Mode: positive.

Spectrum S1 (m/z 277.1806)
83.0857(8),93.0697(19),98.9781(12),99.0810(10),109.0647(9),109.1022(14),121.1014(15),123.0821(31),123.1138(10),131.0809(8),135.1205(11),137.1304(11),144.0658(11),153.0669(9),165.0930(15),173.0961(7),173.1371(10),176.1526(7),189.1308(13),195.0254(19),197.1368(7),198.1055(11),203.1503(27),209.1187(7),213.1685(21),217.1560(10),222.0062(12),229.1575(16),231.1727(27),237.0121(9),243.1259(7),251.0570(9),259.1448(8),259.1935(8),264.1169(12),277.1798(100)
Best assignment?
Tentative composition C17H25O3+. It comes off at 294 s.

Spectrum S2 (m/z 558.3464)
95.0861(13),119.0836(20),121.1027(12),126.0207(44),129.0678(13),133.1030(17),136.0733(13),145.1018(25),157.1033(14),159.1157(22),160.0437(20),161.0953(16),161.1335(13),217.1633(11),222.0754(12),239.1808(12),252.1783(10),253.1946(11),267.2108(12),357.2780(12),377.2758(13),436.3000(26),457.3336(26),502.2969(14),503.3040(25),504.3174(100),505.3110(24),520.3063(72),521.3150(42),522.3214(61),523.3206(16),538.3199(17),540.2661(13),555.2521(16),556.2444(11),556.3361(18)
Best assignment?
Losses from the precursor: 2 H2O to 522.3214, 3 H2O to 504.3174. Small ions: 121.1027 C9H13+, 95.0861 C7H11+. No confident formula. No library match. It comes off at 296 s.

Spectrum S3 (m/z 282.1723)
81.0698(9) = C6H9+,83.0792(4),85.0291(25) = C4H5O2+,97.0642(4) = C6H9O+,107.0858(6) = C8H11+,108.0116(11) = C2H6NO2S+,109.0624(5),115.0208(4),123.1184(3),126.0220(100) = C2H8NO3S+,128.0164(6) = C5H6NOS+,138.0978(5),144.1073(3),147.0839(4),147.1209(6) = C8H19S+,157.1144(4),162.1144(4),163.1089(4),166.1660(4),173.1305(7),183.1202(9) = C11H19S+,192.0369(4),195.0627(5),199.1694(5) = C12H23O2+,201.1288(4),201.1582(4),224.0988(4),228.0715(4),240.7649(4),243.1516(4),245.1590(5),247.1306(7),253.1525(4),269.1257(4),277.2214(3),278.2122(4)
Annotation?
Tentative composition C12H28NO4S+. This scan alone may not settle the call. Confidence 0.75. It comes off at 307 s.

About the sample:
Source: Mus musculus
Instrument: maXis
Preparation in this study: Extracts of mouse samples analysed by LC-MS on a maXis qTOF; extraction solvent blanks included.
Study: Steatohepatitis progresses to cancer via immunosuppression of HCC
